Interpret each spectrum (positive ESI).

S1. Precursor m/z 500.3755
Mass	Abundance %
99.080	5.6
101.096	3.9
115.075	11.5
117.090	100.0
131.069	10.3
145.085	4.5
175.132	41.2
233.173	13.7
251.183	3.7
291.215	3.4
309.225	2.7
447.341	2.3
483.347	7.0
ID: [M+NH4]+ of C24H50O9, probably PPG (8), CC(O)COC(C)COC(C)COC(C)COC(C)COC(C)COC(C)COC(C)CO. Class: Organooxygen compounds. tR 7.4 min.
Annotated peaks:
- m/z 233.173 C12H25O4+
- m/z 175.132 C9H19O3+
- m/z 145.085 C7H13O3+
- m/z 131.069 C6H11O3+
- m/z 117.090 C6H13O2+
- m/z 115.075 C6H11O2+
- m/z 99.080 C6H11O+
Structure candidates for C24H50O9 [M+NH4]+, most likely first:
- 76% PPG (8), CC(O)COC(C)COC(C)COC(C)COC(C)COC(C)COC(C)COC(C)CO
- 5% OCCCOCCCOCCCOCCCOCCCOCCCOCCCOCCCO
- 4% CC(O)COC(C)COC(C)COC(C)COCC(C)OCC(C)OCC(C)OCC(C)O
- 15% none of these

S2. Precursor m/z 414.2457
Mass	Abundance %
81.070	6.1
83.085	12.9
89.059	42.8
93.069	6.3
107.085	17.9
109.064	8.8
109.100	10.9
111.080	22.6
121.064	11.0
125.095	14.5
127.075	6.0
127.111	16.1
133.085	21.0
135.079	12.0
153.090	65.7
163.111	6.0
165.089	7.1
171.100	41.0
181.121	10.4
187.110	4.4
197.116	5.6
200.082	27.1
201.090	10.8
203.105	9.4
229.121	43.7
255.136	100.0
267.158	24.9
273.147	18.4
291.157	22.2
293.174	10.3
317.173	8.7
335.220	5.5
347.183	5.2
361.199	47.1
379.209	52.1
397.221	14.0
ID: Ion C21H36NO7+, likely [M+NH4]+ of C21H32O7; structure open. tR 7.4 min.
Annotated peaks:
- m/z 379.209 C21H31O6+ loss of H2O + NH3
- m/z 361.199 C21H29O5+ loss of 2 H2O + NH3
- m/z 347.183 C20H27O5+ loss of CH9NO2
- m/z 335.220 C20H31O4+ loss of CH5NO3
- m/z 317.173 C19H25O4+ loss of C2H11NO3
- m/z 293.174 C17H25O4+
- m/z 267.158 C15H23O4+
- m/z 203.105 C13H15O2+
- m/z 201.090 C13H13O2+
- m/z 200.082 C13H12O2+•
- m/z 197.116 C11H17O3+
- m/z 187.110 C13H15O+
- m/z 181.121 C11H17O2+
- m/z 171.100 C9H15O3+
- m/z 165.089 C10H13O2+
- m/z 163.111 C11H15O+
- m/z 153.090 C9H13O2+
- m/z 135.079 C9H11O+
- m/z 133.085 C6H13O3+
- m/z 127.111 C8H15O+
- m/z 127.075 C7H11O2+
- m/z 125.095 C8H13O+
- m/z 121.064 C8H9O+
- m/z 111.080 C7H11O+
- m/z 109.100 C8H13+
- m/z 109.064 C7H9O+
- m/z 107.085 C8H11+
- m/z 93.069 C7H9+
- m/z 89.059 C4H9O2+
- m/z 83.085 C6H11+
- m/z 81.070 C6H9+

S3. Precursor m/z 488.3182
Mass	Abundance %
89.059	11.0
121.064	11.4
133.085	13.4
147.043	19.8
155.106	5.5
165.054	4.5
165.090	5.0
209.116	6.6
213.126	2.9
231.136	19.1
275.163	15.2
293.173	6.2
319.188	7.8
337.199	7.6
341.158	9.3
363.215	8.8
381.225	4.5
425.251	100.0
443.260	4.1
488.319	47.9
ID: Ion C25H46NO8+, likely [M+NH4]+ of C25H42O8; structure open. A better scan would help confirm this. tR 7.5 min.
Annotated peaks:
- m/z 488.319 C25H46NO8+ precursor
- m/z 443.260 C23H39O8+ loss of C2H7N
- m/z 425.251 C23H37O7+ loss of C2H9NO
- m/z 231.136 C15H19O2+
- m/z 209.116 C12H17O3+
- m/z 165.090 C10H13O2+
- m/z 165.054 C9H9O3+
- m/z 155.106 C9H15O2+
- m/z 147.043 C9H7O2+
- m/z 133.085 C6H13O3+
- m/z 121.064 C8H9O+
- m/z 89.059 C4H9O2+

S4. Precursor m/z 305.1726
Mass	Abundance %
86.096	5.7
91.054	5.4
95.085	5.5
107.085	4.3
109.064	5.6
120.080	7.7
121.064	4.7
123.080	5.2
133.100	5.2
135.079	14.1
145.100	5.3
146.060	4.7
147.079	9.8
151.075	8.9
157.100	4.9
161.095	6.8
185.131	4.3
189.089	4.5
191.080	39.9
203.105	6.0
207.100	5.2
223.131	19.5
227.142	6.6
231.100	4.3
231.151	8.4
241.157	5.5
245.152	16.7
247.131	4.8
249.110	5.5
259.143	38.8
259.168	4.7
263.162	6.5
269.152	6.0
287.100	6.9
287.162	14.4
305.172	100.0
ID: Losses from the precursor: H2O to 287.162, 2 H2O to 269.152, C2H2O to 263.162, C2H4O2 to 245.152. By mass alone: 157.100 C12H13+, 151.075 C9H11O2+, 145.100 C11H13+, 135.079 C9H11O+, 133.100 C10H13+, 123.080 C8H11O+, 121.064 C8H9O+, 120.080 C8H10N+, 109.064 C7H9O+, 107.085 C8H11+, 95.085 C7H11+, 91.054 C7H7+, 86.096 C5H12N+. Commonly read as 120.080 (phenylalanine immonium), though other structures fit. No confident formula. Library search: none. tR 7.5 min.

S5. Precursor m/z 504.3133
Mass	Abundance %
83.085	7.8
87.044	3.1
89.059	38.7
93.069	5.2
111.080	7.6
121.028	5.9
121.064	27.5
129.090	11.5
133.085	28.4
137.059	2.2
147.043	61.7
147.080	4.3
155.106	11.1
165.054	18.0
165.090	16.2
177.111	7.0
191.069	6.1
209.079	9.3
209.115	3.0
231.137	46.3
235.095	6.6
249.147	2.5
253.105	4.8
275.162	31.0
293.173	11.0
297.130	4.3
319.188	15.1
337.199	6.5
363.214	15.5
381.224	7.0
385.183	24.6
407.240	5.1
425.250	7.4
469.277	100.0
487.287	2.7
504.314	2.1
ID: Ion C25H46NO9+, likely [M+NH4]+ of C25H42O9; structure open. tR 7.6 min.
Annotated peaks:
- m/z 504.314 C25H46NO9+ precursor
- m/z 469.277 C25H41O8+ loss of H2O + NH3
- m/z 425.250 C23H37O7+ loss of C2H9NO2
- m/z 407.240 C23H35O6+ loss of C2H11NO3
- m/z 275.162 C17H23O3+
- m/z 253.105 C13H17O5+
- m/z 235.095 C13H15O4+
- m/z 231.137 C15H19O2+
- m/z 209.079 C11H13O4+
- m/z 191.069 C11H11O3+
- m/z 177.111 C8H17O4+
- m/z 165.090 C10H13O2+
- m/z 165.054 C9H9O3+
- m/z 155.106 C9H15O2+
- m/z 147.080 C10H11O+
- m/z 147.043 C9H7O2+
- m/z 133.085 C6H13O3+
- m/z 129.090 C7H13O2+
- m/z 121.064 C8H9O+
- m/z 121.028 C7H5O2+
- m/z 111.080 C7H11O+
- m/z 93.069 C7H9+
- m/z 89.059 C4H9O2+
- m/z 83.085 C6H11+

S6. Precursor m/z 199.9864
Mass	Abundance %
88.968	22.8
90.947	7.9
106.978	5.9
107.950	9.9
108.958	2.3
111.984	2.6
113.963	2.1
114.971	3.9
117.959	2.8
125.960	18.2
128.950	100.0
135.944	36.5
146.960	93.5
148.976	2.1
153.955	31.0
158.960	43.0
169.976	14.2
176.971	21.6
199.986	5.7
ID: Reads as inorganic or metal-containing ion. tR 7.6 min.

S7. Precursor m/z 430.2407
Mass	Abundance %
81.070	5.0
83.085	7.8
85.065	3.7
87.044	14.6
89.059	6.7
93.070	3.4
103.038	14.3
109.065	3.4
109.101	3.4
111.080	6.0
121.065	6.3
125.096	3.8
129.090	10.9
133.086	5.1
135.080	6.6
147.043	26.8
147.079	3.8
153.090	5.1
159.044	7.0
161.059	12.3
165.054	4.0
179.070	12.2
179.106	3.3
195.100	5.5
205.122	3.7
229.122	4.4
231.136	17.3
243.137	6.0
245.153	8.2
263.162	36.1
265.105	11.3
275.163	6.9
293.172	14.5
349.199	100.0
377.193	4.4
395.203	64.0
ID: Ion C21H36NO8+, likely [M+NH4]+ of C21H32O8; structure open. tR 7.6 min.
Annotated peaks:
- m/z 395.203 C21H31O7+ loss of H2O + NH3
- m/z 377.193 C21H29O6+ loss of 2 H2O + NH3
- m/z 349.199 C20H29O5+ loss of CH7NO3
- m/z 293.172 C17H25O4+
- m/z 263.162 C16H23O3+
- m/z 231.136 C15H19O2+
- m/z 195.100 C11H15O3+
- m/z 179.070 C10H11O3+
- m/z 161.059 C10H9O2+
- m/z 159.044 C10H7O2+
- m/z 153.090 C9H13O2+
- m/z 147.043 C9H7O2+
- m/z 135.080 C9H11O+
- m/z 133.086 C6H13O3+
- m/z 129.090 C7H13O2+
- m/z 121.065 C8H9O+
- m/z 111.080 C7H11O+
- m/z 103.038 C4H7O3+
- m/z 89.059 C4H9O2+
- m/z 87.044 C4H7O2+
- m/z 83.085 C6H11+
- m/z 81.070 C6H9+

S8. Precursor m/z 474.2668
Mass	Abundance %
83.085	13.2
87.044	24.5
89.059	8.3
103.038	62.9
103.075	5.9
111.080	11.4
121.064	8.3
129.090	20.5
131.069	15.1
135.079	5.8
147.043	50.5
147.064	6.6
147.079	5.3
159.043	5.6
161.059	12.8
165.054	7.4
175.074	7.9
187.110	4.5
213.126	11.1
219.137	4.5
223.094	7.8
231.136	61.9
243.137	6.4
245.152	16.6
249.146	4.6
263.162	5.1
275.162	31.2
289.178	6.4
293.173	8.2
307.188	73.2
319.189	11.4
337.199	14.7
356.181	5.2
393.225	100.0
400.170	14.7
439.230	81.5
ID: Ion C23H40NO9+, likely [M+NH4]+ of C23H36O9; structure open. tR 7.6 min.
Annotated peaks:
- m/z 439.230 C23H35O8+ loss of H2O + NH3
- m/z 400.170 C19H28O9+•
- m/z 393.225 C22H33O6+ loss of CH7NO3
- m/z 337.199 C19H29O5+
- m/z 307.188 C18H27O4+
- m/z 293.173 C17H25O4+
- m/z 263.162 C16H23O3+
- m/z 249.146 C15H21O3+
- m/z 245.152 C16H21O2+
- m/z 243.137 C16H19O2+
- m/z 231.136 C15H19O2+
- m/z 223.094 C12H15O4+
- m/z 219.137 C14H19O2+
- m/z 213.126 C15H17O+
- m/z 187.110 C13H15O+
- m/z 175.074 C11H11O2+
- m/z 165.054 C9H9O3+
- m/z 161.059 C10H9O2+
- m/z 159.043 C10H7O2+
- m/z 147.079 C10H11O+
- m/z 147.064 C6H11O4+
- m/z 147.043 C9H7O2+
- m/z 135.079 C9H11O+
- m/z 131.069 C6H11O3+
- m/z 129.090 C7H13O2+
- m/z 121.064 C8H9O+
- m/z 111.080 C7H11O+
- m/z 103.075 C5H11O2+
- m/z 103.038 C4H7O3+
- m/z 89.059 C4H9O2+
- m/z 87.044 C4H7O2+
- m/z 83.085 C6H11+

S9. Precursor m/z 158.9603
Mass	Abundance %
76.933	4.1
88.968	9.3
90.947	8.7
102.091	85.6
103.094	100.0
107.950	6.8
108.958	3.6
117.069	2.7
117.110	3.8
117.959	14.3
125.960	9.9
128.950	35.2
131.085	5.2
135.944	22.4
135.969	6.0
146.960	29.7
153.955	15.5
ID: Reads as inorganic or metal-containing ion. A better scan would help confirm this. tR 7.7 min.

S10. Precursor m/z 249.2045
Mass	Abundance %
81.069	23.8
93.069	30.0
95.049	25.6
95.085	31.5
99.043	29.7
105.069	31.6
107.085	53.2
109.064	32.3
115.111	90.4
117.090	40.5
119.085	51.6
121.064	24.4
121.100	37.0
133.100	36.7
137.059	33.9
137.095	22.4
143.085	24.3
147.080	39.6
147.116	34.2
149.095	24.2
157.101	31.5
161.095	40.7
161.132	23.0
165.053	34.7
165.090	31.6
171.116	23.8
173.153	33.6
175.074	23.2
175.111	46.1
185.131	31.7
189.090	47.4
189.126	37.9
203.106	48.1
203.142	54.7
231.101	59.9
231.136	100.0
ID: Best ion formula, uncertain: C13H29O4+. A better scan would help confirm this. tR 7.7 min.

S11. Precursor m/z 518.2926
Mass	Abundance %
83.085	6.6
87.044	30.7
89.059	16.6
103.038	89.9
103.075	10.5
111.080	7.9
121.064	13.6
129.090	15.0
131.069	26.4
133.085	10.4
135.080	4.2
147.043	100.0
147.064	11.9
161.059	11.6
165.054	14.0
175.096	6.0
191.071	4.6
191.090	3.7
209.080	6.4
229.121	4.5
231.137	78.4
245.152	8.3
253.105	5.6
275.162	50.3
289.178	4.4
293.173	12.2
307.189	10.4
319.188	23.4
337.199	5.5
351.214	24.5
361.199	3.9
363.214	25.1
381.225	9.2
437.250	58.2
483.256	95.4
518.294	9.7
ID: Ion C25H44NO10+, likely [M+NH4]+ of C25H40O10; structure open. tR 7.7 min.
Annotated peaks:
- m/z 518.294 C25H44NO10+ precursor
- m/z 483.256 C25H39O9+ loss of H2O + NH3
- m/z 437.250 C24H37O7+ loss of CH7NO3
- m/z 381.225 C21H33O6+
- m/z 351.214 C20H31O5+
- m/z 337.199 C19H29O5+
- m/z 307.189 C18H27O4+
- m/z 293.173 C17H25O4+
- m/z 275.162 C17H23O3+
- m/z 253.105 C13H17O5+
- m/z 245.152 C16H21O2+
- m/z 231.137 C15H19O2+
- m/z 229.121 C15H17O2+
- m/z 209.080 C11H13O4+
- m/z 175.096 C8H15O4+
- m/z 165.054 C9H9O3+
- m/z 161.059 C10H9O2+
- m/z 147.064 C6H11O4+
- m/z 147.043 C9H7O2+
- m/z 135.080 C9H11O+
- m/z 133.085 C6H13O3+
- m/z 131.069 C6H11O3+
- m/z 129.090 C7H13O2+
- m/z 121.064 C8H9O+
- m/z 111.080 C7H11O+
- m/z 103.075 C5H11O2+
- m/z 103.038 C4H7O3+
- m/z 89.059 C4H9O2+
- m/z 87.044 C4H7O2+
- m/z 83.085 C6H11+

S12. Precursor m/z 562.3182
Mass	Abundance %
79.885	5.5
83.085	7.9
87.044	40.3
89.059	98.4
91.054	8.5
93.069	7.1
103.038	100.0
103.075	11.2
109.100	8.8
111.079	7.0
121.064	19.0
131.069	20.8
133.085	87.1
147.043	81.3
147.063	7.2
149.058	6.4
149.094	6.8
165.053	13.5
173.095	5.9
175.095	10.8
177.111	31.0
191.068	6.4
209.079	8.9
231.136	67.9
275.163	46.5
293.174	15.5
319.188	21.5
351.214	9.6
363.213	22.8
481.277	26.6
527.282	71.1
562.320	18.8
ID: Ion C27H48NO11+, likely [M+NH4]+ of C27H44O11; structure open. tR 7.8 min.
Annotated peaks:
- m/z 562.320 C27H48NO11+ precursor
- m/z 527.282 C27H43O10+ loss of H2O + NH3
- m/z 481.277 C26H41O8+ loss of CH7NO3
- m/z 351.214 C20H31O5+
- m/z 293.174 C17H25O4+
- m/z 275.163 C17H23O3+
- m/z 231.136 C15H19O2+
- m/z 209.079 C11H13O4+
- m/z 191.068 C11H11O3+
- m/z 177.111 C8H17O4+
- m/z 175.095 C8H15O4+
- m/z 173.095 C12H13O+
- m/z 165.053 C9H9O3+
- m/z 149.094 C10H13O+
- m/z 149.058 C9H9O2+
- m/z 147.063 C6H11O4+
- m/z 147.043 C9H7O2+
- m/z 133.085 C6H13O3+
- m/z 131.069 C6H11O3+
- m/z 121.064 C8H9O+
- m/z 111.079 C7H11O+
- m/z 109.100 C8H13+
- m/z 103.075 C5H11O2+
- m/z 103.038 C4H7O3+
- m/z 93.069 C7H9+
- m/z 91.054 C7H7+
- m/z 89.059 C4H9O2+
- m/z 87.044 C4H7O2+
- m/z 83.085 C6H11+

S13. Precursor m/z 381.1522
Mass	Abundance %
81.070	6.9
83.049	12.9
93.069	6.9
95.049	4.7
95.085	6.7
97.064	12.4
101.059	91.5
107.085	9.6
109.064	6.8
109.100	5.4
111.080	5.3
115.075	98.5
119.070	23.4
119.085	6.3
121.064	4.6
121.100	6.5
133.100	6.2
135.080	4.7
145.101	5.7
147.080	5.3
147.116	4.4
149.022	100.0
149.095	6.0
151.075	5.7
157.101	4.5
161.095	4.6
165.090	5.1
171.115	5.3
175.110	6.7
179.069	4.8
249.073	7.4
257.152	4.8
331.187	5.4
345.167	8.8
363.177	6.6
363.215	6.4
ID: Ion C19H25O8+, likely [M+H]+ of C19H24O8; structure open. tR 7.8 min.
Annotated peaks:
- m/z 257.152 C17H21O2+
- m/z 179.069 C10H11O3+
- m/z 175.110 C12H15O+
- m/z 171.115 C13H15+
- m/z 165.090 C10H13O2+
- m/z 161.095 C11H13O+
- m/z 157.101 C12H13+
- m/z 151.075 C9H11O2+
- m/z 149.095 C10H13O+
- m/z 149.022 C8H5O3+
- m/z 147.116 C11H15+
- m/z 147.080 C10H11O+
- m/z 145.101 C11H13+
- m/z 135.080 C9H11O+
- m/z 133.100 C10H13+
- m/z 121.100 C9H13+
- m/z 121.064 C8H9O+
- m/z 119.085 C9H11+
- m/z 119.070 C5H11O3+
- m/z 115.075 C6H11O2+
- m/z 111.080 C7H11O+
- m/z 109.100 C8H13+
- m/z 109.064 C7H9O+
- m/z 107.085 C8H11+
- m/z 101.059 C5H9O2+
- m/z 97.064 C6H9O+
- m/z 95.085 C7H11+
- m/z 95.049 C6H7O+
- m/z 93.069 C7H9+
- m/z 83.049 C5H7O+
- m/z 81.070 C6H9+

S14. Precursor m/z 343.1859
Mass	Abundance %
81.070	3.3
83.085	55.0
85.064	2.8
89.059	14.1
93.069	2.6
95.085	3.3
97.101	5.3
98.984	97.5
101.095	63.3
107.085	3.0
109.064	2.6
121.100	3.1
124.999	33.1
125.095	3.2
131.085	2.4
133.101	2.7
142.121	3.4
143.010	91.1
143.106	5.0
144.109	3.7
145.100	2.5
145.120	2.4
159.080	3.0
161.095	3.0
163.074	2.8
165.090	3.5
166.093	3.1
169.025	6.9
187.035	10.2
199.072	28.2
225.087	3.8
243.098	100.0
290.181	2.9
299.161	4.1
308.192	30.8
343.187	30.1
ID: [M+H]+ of C14H31O7P; a weak lead is bis(2-butoxyethyl) 2-hydroxyethyl phosphate, CCCCOCCOP(=O)(OCCO)OCCOCCCC or something close to it. tR 7.8 min.
Annotated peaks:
- m/z 343.187 C14H32O7P+ precursor
- m/z 299.161 C12H28O6P+ loss of C2H4O
- m/z 243.098 C8H20O6P+
- m/z 199.072 C6H16O5P+
- m/z 187.035 C4H12O6P+
- m/z 169.025 C4H10O5P+
- m/z 143.106 C8H15O2+
- m/z 143.010 C2H8O5P+
- m/z 124.999 C2H6O4P+
- m/z 101.095 C6H13O+
- m/z 98.984 H4O4P+
- m/z 97.101 C7H13+
- m/z 89.059 C4H9O2+
- m/z 83.085 C6H11+
Structure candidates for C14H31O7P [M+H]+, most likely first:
- 48% bis(2-butoxyethyl) 2-hydroxyethyl phosphate, CCCCOCCOP(=O)(OCCO)OCCOCCCC
- 5% CCCCOCCOCCOP(=O)(O)OCCOCCCC (in silico)
- 47% none of these

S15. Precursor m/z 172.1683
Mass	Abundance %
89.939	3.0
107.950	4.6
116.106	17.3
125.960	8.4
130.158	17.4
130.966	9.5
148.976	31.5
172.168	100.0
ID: Ion formula C10H22NO+; adduct and structure open. tR 7.9 min.

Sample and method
Source given for the study: environmental samples
MS platform: Q Exactive
Study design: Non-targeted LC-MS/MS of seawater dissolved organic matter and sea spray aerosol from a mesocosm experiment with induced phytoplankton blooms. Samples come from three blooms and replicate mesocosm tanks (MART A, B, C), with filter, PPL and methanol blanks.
Preparation in this study: Seawater DOM extracted by PPL solid-phase extraction; aerosol samples collected on filters; LC-MS/MS on Q Exactive; 10 uL injection for DOM.
Run details: extract: PPL solid-phase extraction; bloom: 3; material: seawater dissolved organic matter; setting: BEAST 2018 mesocosm experiment
Title: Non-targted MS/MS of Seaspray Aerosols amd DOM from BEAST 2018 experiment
Tags: DOM, Seaspray, Aerosol
